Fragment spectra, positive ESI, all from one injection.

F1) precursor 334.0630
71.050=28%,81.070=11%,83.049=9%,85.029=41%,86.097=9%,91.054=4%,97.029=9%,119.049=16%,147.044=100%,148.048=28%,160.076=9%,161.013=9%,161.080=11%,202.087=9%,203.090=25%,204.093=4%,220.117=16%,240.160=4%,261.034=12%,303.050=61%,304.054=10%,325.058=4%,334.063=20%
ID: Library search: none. Formula: undetermined. Small ions: 97.029 C5H5O2+, 86.097 C5H12N+, 85.029 C4H5O2+, 83.049 C5H7O+, 81.070 C6H9+, 71.050 C4H7O+. RT 8.5 min.

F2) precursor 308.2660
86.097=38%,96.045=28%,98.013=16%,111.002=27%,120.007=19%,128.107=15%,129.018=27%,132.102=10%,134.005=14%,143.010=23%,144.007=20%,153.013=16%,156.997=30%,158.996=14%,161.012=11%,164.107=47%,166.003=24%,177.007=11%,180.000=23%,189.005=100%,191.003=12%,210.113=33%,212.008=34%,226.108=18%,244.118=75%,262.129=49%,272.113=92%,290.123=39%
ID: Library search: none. Formula: undetermined. Small ions: 128.107 C7H14NO+, 96.045 C5H6NO+, 86.097 C5H12N+. Possible markers: 86.097 (leucine or isoleucine immonium). RT 5.2 min.

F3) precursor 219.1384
79.054=5% "C6H7+",81.070=5% "C6H9+",91.054=7% "C7H7+",93.070=7% "C7H9+",105.070=4% "C8H9+",107.086=8% "C8H11+",109.101=3% "C8H13+",117.070=5% "C9H9+",119.086=5% "C9H11+",121.065=4% "C8H9O+",131.049=7% "C9H7O+",131.086=7% "C10H11+",133.065=4% "C9H9O+",134.073=5% "C9H10O+•",135.081=9% "C9H11O+",145.065=17% "C10H9O+",145.101=4% "C11H13+",147.044=6% "C9H7O2+",159.117=7% "C12H15+",162.068=11% "C10H10O2+•",163.075=3% "C10H11O2+",173.060=23%,173.133=4% "C13H17+",190.952=3%,191.035=4%,191.143=5% "C13H19O+",201.128=4% "C14H17O+",219.138=100% "C14H19O2+ (precursor)"
ID: The ion is C14H19O2+. RT 9.2 min.

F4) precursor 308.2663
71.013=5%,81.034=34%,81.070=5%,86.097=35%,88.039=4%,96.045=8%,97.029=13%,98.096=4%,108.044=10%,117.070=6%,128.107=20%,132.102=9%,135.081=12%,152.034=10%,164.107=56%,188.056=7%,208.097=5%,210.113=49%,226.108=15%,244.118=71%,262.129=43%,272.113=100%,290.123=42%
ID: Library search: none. Formula: undetermined. Small ions: 128.107 C7H14NO+, 108.044 C6H6NO+, 97.029 C5H5O2+, 96.045 C5H6NO+, 86.097 C5H12N+, 81.070 C6H9+, 81.034 C5H5O+. Possible markers: 86.097 (leucine or isoleucine immonium). RT 5.9 min.

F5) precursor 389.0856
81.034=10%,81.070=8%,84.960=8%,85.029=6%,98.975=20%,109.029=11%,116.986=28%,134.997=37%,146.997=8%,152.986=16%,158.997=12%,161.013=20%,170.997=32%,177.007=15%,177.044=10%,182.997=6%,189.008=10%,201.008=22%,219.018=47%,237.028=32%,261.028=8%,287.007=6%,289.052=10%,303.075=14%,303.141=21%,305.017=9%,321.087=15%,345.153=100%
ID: Best ion formula, uncertain: C14H22KO10+. This ion alone may not settle the call. Some main peaks are unassigned, so the spectrum may be mixed. RT 9.3 min.

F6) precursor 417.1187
81.070=10% "C6H9+",121.029=21% "C7H5O2+",125.096=15% "C8H13O+",147.044=18% "C9H7O2+",161.133=15%,165.018=19% "C8H5O4+",183.029=52% "C8H7O5+",189.018=14%,191.034=11% "C10H7O4+",197.008=9% "C8H5O6+",205.014=8%,207.029=18% "C10H7O5+",209.009=13% "C9H5O6+",215.034=15% "C12H7O4+",219.029=11% "C11H7O5+",231.029=100% "C12H7O5+",233.044=13% "C12H9O5+",243.029=12% "C13H7O5+",249.040=56% "C12H9O6+",261.040=58% "C13H9O6+",273.221=14%,279.050=30% "C13H11O7+",285.076=27% "C16H13O5+",297.059=30%,309.075=12% "C18H13O5+",351.087=50% "C20H15O6+",381.098=19% "C21H17O7+",399.108=17% "C21H19O8+"
ID: C21H21O9+; most likely C21H20O9 as [M+H]+. No structure assigned. RT 9.2 min.

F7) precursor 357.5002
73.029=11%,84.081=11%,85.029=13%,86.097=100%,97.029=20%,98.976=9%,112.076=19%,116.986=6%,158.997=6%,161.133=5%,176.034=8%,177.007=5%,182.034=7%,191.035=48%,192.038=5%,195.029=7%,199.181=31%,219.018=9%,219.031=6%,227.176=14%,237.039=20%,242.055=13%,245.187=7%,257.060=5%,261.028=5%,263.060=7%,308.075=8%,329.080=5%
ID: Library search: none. Formula: undetermined. Small ions: 112.076 C6H10NO+, 97.029 C5H5O2+, 86.097 C5H12N+, 85.029 C4H5O2+, 84.081 C5H10N+, 73.029 C3H5O2+. Possible markers: 86.097 (leucine or isoleucine immonium). RT 8.3 min.

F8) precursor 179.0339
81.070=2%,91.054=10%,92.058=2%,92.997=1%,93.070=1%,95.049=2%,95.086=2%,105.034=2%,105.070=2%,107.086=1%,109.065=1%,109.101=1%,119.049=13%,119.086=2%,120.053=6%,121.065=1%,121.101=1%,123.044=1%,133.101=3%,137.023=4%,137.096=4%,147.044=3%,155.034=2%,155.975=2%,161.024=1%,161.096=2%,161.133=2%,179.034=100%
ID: The ion is C9H7O4+. May be an in-source fragment. RT 9.5 min.

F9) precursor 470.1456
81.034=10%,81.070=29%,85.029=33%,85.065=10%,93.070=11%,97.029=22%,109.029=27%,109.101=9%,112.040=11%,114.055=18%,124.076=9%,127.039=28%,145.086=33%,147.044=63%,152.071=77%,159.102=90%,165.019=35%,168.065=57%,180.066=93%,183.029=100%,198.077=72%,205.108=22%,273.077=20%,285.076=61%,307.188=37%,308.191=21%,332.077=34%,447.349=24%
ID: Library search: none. Tentative formulas, best first: C24H24NO9+ 0.70. If C24H24NO9+: fragment formulas: 332.077 C16H14NO7+, 285.076 C16H13O5+, 273.077 C15H13O5+, 198.077 C9H12NO4+, 183.029 C8H7O5+, 180.066 C9H10NO3+, 168.065 C8H10NO3+, 165.019 C8H5O4+, 159.102 C8H15O3+, 152.071 C8H10NO2+, 147.044 C9H7O2+, 145.086 C7H13O3+, 127.039 C6H7O3+, 109.101 C8H13+, 109.029 C6H5O2+, 97.029 C5H5O2+, 93.070 C7H9+, 85.065 C5H9O+, 85.029 C4H5O2+, 81.070 C6H9+, 81.034 C5H5O+. RT 9.3 min.

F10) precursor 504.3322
84.045=11% "C4H6NO+",100.039=20% "C4H6NO2+",107.086=7% "C8H11+",114.055=10% "C5H8NO2+",130.050=24% "C5H8NO3+",145.101=6% "C11H13+",147.077=24%,147.117=11% "C11H15+",148.080=7%,159.117=8% "C12H15+",161.133=49% "C12H17+",170.082=6% "C8H12NO3+",179.070=9% "C10H11O3+",191.034=36% "C10H7O4+",192.037=21%,192.102=7% "C11H14NO2+",219.030=12% "C11H7O5+",220.032=9%,237.039=10% "C11H9O6+",238.043=9%,255.211=31% "C19H27+",273.221=69% "C19H29O+",340.091=6%,415.285=10% "C26H39O4+",426.301=9% "C27H40NO3+",444.311=100% "C27H42NO4+",486.323=7% "C29H44NO5+",504.332=60% "C29H46NO6+ (precursor)"
ID: C29H46NO6+; most likely C29H45NO6 as [M+H]+. No structure assigned. Class: Steroids and steroid derivatives. RT 8.5 min.
Structure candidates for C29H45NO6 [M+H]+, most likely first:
CC(=O)OC1CC(C(=O)O)CNC12OC1CC3C4CCC5CC(O)CCC5(C)C4CCC3(C)C1C2C (in silico) 11%
not listed 89%

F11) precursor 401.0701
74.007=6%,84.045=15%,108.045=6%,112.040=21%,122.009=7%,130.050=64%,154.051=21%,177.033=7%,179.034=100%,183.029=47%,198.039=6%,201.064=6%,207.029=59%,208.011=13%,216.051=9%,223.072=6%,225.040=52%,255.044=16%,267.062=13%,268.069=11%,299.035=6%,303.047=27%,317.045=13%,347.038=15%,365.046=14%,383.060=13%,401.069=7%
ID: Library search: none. Tentative formulas, best first: C16H16F2N2O6P+ 0.16. Precursor loses H2O to 383.060, 3 H2O to 347.038. Small ions: 154.051 C7H8NO3+, 130.050 C5H8NO3+, 112.040 C5H6NO2+, 108.045 C6H6NO+, 84.045 C4H6NO+. Possible markers: 84.045 (glutamate or glutamine fragment). RT 5.0 min.

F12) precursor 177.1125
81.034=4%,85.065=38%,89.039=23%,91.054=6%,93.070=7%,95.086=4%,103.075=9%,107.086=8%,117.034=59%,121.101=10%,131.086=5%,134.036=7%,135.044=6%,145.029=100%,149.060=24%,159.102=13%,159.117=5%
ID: C8H17O4+; most likely C8H16O4 as [M+H]+. No structure assigned. Some main peaks are unassigned, so the spectrum may be mixed. RT 9.0 min.

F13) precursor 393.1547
81.034=7% "C5H5O+",85.029=7% "C4H5O2+",85.065=20% "C5H9O+",91.054=5% "C7H7+",115.055=6% "C9H7+",119.049=18% "C8H7O+",127.039=5% "C6H7O3+",131.049=5% "C9H7O+",133.065=7% "C9H9O+",143.049=13% "C10H7O+",147.044=100% "C9H7O2+",157.065=4% "C11H9O+",159.045=6% "C10H7O2+",161.060=13% "C10H9O2+",171.044=29% "C11H7O2+",175.039=11% "C10H7O3+",177.055=19% "C10H9O3+",183.044=5% "C12H7O2+",185.060=8% "C12H9O2+",187.039=7% "C11H7O3+",189.055=36% "C11H9O3+",209.061=5% "C14H9O2+",213.055=16% "C13H9O3+",225.056=5%,236.991=4%,237.055=5%,255.065=10%
ID: Best ion formula, uncertain: C20H25O8+. RT 9.5 min.

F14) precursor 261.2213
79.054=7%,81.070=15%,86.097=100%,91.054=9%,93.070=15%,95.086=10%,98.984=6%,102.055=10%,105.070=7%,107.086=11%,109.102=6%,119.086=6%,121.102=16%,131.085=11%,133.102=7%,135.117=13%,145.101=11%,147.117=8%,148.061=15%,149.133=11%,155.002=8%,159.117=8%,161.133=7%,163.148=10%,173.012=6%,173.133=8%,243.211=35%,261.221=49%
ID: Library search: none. Formula: undetermined. Precursor loses H2O to 243.211. Small ions: 173.133 C13H17+, 163.148 C12H19+, 161.133 C12H17+, 159.117 C12H15+, 149.133 C11H17+, 147.117 C11H15+, 145.101 C11H13+, 135.117 C10H15+, 133.102 C10H13+, 131.085 C10H11+, 121.102 C9H13+, 119.086 C9H11+, 109.102 C8H13+, 107.086 C8H11+, 105.070 C8H9+, 95.086 C7H11+, 93.070 C7H9+, 91.054 C7H7+, 81.070 C6H9+, 79.054 C6H7+. RT 7.0 min.

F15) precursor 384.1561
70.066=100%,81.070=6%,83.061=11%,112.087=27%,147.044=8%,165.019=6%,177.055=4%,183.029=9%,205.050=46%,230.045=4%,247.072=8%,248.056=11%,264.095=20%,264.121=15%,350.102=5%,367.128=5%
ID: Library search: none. Tentative formulas, best first: C20H22N3O5+ 0.90. If right, neutral C20H21N3O5, [M+H]+. If C20H22N3O5+: peaks explained: 367.128 C20H19N2O5+, 248.056 C12H10NO5+, 247.072 C12H11N2O4+, 230.045 C12H8NO4+, 205.050 C11H9O4+, 183.029 C8H7O5+, 177.055 C10H9O3+, 165.019 C8H5O4+, 147.044 C9H7O2+, 112.087 C5H10N3+, 83.061 C4H7N2+, 81.070 C6H9+, 70.066 C4H8N+. RT 8.8 min.

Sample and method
Species named by the depositors: Solanum lycopersicum
Acquired on: Q Exactive
Preparation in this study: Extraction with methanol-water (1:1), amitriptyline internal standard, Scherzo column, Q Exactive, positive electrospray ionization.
Extract: methanol-water (1:1)
Method: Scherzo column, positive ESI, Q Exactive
Dataset: Tomato Endophyte Positive Mode
Tags: Tomato, Endophyte
